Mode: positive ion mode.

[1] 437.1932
strong (>30%): 437.194 [C24H30NaO6+ precursor]
weak (<5%): 71.086 [C5H11+] 79.054 [C6H7+] 231.177 233.177
ID: Best ion formula, uncertain: C24H30NaO6+. A better scan would help confirm this. Retention 11.3 min.

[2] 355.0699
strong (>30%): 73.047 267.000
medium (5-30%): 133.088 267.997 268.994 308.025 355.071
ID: Reads as siloxane background ion. Retention 11.3 min.

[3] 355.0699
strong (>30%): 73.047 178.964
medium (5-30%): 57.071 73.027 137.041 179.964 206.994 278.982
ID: Reads as siloxane background ion. Retention 11.3 min.

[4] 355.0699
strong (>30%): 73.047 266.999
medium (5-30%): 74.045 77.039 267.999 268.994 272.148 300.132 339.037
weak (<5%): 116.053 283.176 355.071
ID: Reads as siloxane background ion. Retention 11.3 min.

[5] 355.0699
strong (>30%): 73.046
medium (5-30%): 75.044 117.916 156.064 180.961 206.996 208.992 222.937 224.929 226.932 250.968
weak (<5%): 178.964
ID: Reads as siloxane background ion. Retention 11.3 min.

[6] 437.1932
strong (>30%): 437.193 [C24H30NaO6+ precursor]
weak (<5%): 57.070 [C4H9+] 121.099 145.089 423.327
ID: Best ion formula, uncertain: C24H30NaO6+. Retention 11.3 min.

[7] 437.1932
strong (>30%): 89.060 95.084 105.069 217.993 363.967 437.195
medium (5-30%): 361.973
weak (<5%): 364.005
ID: Best ion formula, uncertain: C24H30NaO6+. A better scan would help confirm this. Retention 11.3 min.

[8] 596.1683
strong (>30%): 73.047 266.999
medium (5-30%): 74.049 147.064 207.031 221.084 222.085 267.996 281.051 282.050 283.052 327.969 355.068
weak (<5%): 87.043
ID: Reads as siloxane background ion. Retention 11.3 min.

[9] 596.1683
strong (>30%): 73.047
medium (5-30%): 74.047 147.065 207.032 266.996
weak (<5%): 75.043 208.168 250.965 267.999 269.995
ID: Reads as siloxane background ion. Retention 11.3 min.

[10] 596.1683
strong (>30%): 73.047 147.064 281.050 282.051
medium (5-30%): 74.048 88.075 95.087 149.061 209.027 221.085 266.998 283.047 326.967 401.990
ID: Reads as siloxane background ion. Retention 11.3 min.

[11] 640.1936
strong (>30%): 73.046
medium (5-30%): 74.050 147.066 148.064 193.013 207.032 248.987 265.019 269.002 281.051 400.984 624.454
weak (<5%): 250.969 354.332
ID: Reads as siloxane background ion. Retention 11.4 min.

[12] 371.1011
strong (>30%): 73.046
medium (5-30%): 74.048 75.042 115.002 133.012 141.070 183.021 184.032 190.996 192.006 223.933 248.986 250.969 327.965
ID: Reads as siloxane background ion. Retention 11.4 min.

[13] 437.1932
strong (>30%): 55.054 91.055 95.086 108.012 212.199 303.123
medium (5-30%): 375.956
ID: Best ion formula, uncertain: C24H30NaO6+. A better scan would help confirm this. Retention 11.4 min.

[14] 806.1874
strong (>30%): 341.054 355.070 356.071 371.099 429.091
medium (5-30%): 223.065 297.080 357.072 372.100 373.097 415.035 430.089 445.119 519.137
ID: Reads as siloxane background ion. Retention 11.4 min.

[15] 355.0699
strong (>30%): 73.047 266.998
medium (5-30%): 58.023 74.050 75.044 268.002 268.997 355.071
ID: Reads as siloxane background ion. Retention 11.5 min.

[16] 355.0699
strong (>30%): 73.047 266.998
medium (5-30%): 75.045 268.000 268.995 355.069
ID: Reads as siloxane background ion. Retention 11.5 min.

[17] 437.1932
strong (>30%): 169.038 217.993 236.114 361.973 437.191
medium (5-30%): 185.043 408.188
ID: Best ion formula, uncertain: C24H30NaO6+. A better scan would help confirm this. Some main peaks are unassigned, so the spectrum may be mixed. Retention 11.5 min.

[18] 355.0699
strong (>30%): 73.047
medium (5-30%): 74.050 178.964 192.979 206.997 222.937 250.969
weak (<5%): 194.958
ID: Reads as siloxane background ion. Retention 11.5 min.

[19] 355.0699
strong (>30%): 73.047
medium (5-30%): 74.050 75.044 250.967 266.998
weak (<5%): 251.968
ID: Reads as siloxane background ion. Retention 11.6 min.

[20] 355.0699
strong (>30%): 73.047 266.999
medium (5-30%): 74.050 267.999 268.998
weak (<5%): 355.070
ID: Reads as siloxane background ion. Retention 11.6 min.

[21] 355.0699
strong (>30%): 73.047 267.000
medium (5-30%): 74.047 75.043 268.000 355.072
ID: Reads as siloxane background ion. Retention 11.6 min.

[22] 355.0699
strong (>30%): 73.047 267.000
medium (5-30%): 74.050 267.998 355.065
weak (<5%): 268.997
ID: Reads as siloxane background ion. Retention 11.6 min.

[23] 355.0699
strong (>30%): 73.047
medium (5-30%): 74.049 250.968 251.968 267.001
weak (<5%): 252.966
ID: Reads as siloxane background ion. Retention 11.6 min.

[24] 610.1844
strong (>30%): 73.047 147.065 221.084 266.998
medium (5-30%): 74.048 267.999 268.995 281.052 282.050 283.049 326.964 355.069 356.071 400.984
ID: Reads as siloxane background ion. Retention 11.8 min.

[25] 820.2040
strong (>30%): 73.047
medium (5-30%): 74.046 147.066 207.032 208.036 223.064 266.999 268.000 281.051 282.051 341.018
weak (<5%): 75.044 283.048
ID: Reads as siloxane background ion. Retention 11.8 min.

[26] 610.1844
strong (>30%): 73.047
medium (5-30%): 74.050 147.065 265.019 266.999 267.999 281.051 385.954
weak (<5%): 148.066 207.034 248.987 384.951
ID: Reads as siloxane background ion. Retention 11.8 min.

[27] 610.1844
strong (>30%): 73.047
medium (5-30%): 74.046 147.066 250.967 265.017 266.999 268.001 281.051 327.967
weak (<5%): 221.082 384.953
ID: Reads as siloxane background ion. Retention 11.8 min.

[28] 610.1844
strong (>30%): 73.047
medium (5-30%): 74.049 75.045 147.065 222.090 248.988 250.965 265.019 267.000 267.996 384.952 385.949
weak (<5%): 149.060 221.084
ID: Reads as siloxane background ion. Retention 11.8 min.

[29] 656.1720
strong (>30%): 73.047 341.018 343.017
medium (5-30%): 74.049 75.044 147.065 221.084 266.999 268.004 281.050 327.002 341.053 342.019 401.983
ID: Reads as siloxane background ion. Retention 11.9 min.

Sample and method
MS platform: 6545 Q-TOF LC/MS
Run type: blank
Method: Agilent 6545 Q-TOF LC/MS
Study: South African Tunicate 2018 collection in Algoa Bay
